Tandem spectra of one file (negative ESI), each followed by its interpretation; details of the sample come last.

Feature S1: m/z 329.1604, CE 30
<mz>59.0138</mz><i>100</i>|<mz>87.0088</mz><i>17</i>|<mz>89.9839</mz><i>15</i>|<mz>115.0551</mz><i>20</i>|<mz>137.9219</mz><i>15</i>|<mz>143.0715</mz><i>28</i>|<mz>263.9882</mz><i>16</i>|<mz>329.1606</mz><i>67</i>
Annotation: The ion is C16H25O7-. A better scan would help confirm this. The spectrum may be mixed. Observed at 859 s.
Assigned peaks: m/z 329.1606 C16H25O7- precursor; m/z 143.0715 C7H11O3-; m/z 115.0551 C9H7-; m/z 87.0088 C3H3O3-; m/z 59.0138 C2H3O2-

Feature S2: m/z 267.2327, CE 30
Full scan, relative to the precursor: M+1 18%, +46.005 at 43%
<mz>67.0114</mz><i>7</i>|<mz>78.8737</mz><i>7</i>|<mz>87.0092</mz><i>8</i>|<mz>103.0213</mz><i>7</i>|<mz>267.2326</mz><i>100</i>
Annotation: Best ion formula, uncertain: C17H31O2-. This ion alone may not settle the call. Observed at 859 s.

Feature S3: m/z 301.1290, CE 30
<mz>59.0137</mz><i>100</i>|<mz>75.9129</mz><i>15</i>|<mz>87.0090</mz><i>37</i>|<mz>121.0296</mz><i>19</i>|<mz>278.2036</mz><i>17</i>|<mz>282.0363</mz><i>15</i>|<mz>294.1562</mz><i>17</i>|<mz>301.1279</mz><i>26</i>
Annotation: Best ion formula, uncertain: C14H21O7-. The spectrum may be mixed. Observed at 859 s.
Assigned peaks: m/z 301.1279 C14H21O7- precursor; m/z 121.0296 C7H5O2-; m/z 87.0090 C3H3O3-; m/z 59.0137 C2H3O2-

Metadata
Organism: Caenorhabditis elegans
Instrument: Thermo Orbitrap ID-X Tribrid
Genotype: osm-8(dr170) mutant
Material: whole worms (day 1 adults)
Time: day 1 adult
Medium: NGM plates with OP50, 51 mM NaCl
Method: negative mode lipidomics, C18
This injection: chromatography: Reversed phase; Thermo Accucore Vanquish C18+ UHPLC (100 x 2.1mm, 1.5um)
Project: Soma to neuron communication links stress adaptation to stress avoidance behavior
